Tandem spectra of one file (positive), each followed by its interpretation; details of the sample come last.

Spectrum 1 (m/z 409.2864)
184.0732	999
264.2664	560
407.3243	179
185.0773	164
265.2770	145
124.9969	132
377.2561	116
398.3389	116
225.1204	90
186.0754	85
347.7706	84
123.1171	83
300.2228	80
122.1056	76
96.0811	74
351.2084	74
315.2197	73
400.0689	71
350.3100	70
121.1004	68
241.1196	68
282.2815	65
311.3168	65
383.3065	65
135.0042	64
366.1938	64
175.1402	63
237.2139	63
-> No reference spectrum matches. No formula scored well. Losses from the precursor: CH4O to 377.2561. By mass alone: 123.1171 C9H15+, 96.0811 C6H10N+. tR 737 s.

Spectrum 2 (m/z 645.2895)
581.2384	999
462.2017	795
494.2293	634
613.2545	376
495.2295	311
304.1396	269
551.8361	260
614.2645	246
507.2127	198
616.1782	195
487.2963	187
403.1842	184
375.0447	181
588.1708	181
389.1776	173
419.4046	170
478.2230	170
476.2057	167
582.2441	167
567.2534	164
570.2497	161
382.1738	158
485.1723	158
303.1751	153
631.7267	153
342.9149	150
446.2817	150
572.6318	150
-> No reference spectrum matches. No formula scored well. Losses from the precursor: CH4O to 613.2545, C2H5NO2 to 570.2497. tR 479 s.

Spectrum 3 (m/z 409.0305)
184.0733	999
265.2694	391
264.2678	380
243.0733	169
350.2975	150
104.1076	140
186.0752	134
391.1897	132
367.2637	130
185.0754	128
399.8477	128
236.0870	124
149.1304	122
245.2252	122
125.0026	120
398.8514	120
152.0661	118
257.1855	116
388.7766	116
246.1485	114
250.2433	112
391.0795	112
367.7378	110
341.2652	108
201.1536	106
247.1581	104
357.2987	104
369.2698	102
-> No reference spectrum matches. No formula scored well. By mass alone: 104.1076 C5H14NO+. tR 724 s.

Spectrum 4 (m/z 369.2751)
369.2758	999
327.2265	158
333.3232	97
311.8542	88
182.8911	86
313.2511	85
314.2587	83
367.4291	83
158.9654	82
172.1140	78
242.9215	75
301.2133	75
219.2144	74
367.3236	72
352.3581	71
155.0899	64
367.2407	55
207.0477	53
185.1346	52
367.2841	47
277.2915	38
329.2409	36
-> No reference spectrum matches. No formula scored well. Losses from the precursor: C3H6 to 327.2265, C5H8 to 301.2133. tR 779 s.

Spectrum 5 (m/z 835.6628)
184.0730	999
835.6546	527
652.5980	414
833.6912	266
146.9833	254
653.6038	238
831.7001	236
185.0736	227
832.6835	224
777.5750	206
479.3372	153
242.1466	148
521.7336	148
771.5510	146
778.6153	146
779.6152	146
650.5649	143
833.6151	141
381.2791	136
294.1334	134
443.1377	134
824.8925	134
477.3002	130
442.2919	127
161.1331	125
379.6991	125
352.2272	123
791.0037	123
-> Tentative composition C47H93N2NaO6P+. Another ion of the same compound would help confirm this. tR 696 s.

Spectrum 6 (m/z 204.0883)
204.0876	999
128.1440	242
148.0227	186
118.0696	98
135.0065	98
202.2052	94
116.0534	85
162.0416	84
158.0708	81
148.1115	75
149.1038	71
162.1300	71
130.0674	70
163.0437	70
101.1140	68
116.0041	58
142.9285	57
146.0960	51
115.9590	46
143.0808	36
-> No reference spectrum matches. Ranked ion formulas (unconfirmed): C9H18NS2+ (score 0.29, explains 38%). Losses from the precursor: C3H6 to 162.0416. tR 722 s.

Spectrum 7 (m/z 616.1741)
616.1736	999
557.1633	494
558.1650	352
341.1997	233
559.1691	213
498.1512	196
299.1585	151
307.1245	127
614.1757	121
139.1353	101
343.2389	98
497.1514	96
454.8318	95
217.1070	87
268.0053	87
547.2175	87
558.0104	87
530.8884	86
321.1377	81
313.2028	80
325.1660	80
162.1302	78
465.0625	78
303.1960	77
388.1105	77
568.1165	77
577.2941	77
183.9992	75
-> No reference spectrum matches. No formula scored well. tR 562 s.

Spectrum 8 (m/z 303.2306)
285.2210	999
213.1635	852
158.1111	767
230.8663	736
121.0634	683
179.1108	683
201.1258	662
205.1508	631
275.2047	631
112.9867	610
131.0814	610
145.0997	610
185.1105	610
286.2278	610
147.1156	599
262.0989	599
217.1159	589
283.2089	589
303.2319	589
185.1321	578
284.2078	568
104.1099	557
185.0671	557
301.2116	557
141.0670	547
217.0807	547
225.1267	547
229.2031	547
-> Tentative composition C20H31O2+. This scan alone may not settle the call. Much of the strong signal is not assigned to this ion. tR 548 s.

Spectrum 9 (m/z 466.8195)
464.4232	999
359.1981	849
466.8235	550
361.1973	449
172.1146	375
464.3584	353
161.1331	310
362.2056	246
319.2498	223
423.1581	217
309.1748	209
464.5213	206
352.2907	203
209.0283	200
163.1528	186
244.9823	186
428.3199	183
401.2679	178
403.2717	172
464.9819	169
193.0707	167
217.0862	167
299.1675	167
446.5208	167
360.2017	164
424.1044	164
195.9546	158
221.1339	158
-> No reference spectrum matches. No formula scored well. tR 792 s.

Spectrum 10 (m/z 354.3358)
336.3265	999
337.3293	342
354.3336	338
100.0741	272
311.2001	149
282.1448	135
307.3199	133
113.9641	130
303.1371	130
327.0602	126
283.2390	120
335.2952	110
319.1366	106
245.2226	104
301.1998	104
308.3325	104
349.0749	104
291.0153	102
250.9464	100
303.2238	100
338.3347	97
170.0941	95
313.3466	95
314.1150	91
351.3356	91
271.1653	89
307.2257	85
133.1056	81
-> Tentative composition C22H44NO2+. tR 585 s.
Peaks: 354.3336 C22H44NO2+ (precursor) | 336.3265 C22H42NO+ | 308.3325 C21H42N+ | 100.0741 C5H10NO+

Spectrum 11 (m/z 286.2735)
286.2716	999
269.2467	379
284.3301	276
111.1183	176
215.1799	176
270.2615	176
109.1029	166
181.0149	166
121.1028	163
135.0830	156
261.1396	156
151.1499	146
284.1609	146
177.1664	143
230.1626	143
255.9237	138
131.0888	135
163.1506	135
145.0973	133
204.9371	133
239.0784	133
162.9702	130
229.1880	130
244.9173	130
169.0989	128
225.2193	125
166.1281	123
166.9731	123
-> Tentative composition C17H36NO2+. Much of the strong signal is not assigned to this ion. tR 604 s.

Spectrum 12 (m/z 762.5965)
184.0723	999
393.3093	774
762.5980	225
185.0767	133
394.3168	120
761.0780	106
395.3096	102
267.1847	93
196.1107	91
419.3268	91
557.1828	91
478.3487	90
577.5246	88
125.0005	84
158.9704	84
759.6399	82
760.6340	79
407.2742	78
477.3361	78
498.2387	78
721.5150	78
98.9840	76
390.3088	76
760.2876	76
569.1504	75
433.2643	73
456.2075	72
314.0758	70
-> Tentatively the lipid PC 34:0 (C42H84NO8P, [M+H]+). This scan alone may not settle the call. tR 707 s.
Peaks: 762.5980 C42H85NO8P+ (precursor) | 393.3093 C21H46O4P+ | 390.3088 C21H45NO3P+ | 184.0723 C5H15NO4P+ | 158.9704 CH4O7P+ | 125.0005 C2H6O4P+ | 98.9840 H4O4P+

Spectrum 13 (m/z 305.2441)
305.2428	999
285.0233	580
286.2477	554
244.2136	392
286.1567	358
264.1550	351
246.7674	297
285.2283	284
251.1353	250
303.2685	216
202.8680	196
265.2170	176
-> Ion formula C18H34NaO2+; adduct and structure open. Another ion of the same compound would help confirm this. tR 751 s.

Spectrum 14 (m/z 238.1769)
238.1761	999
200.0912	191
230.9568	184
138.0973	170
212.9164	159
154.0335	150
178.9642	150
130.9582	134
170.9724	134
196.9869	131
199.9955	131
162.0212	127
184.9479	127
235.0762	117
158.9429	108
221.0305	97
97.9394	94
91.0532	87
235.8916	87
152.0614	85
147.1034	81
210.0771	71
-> Tentative composition C12H25NNaO2+. Another ion of the same compound would help confirm this. Much of the strong signal is not assigned to this ion. tR 333 s.

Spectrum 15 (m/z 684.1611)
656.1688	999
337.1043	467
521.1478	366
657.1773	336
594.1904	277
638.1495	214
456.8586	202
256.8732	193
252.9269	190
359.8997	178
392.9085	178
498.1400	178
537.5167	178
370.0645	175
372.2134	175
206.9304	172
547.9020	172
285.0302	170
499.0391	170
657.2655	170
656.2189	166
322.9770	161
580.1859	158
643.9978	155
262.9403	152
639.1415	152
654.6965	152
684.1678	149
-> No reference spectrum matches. No formula scored well. Losses from the precursor: CH2O2 to 638.1495. tR 500 s.

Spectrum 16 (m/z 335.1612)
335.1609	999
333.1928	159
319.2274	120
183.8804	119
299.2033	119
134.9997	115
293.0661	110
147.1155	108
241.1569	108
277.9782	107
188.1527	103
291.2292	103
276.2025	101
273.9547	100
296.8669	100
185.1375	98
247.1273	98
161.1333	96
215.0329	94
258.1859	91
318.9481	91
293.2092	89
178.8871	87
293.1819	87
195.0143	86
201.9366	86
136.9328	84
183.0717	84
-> Tentative composition C17H23N2O5+. This spectrum alone may not be enough to confirm it. tR 490 s.

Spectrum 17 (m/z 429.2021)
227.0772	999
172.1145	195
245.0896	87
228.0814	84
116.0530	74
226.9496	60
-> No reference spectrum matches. No formula scored well. tR 774 s.

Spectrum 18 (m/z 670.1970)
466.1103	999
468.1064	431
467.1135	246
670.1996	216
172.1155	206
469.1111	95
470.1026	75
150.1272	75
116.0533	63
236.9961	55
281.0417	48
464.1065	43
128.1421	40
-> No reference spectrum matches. Ranked ion formulas (unconfirmed): C26H40NO17S+ (score 0.15, explains 97%). tR 784 s.

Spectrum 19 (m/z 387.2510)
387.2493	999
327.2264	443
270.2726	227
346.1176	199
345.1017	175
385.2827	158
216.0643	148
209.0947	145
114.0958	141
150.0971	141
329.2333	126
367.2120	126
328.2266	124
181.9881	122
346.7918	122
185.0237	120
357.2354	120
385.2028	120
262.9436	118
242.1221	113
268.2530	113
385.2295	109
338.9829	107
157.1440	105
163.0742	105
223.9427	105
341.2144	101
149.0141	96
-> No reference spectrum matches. No formula scored well. Losses from the precursor: CH2O to 357.2354, C2H4O2 to 327.2264. tR 614 s.

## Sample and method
Source given for the study: mixed oral bacterial isolates
Acquired on: maXis
Preparation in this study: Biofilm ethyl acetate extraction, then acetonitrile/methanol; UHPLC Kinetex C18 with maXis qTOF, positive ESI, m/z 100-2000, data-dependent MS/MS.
Sample: material: biofilm extract
Study: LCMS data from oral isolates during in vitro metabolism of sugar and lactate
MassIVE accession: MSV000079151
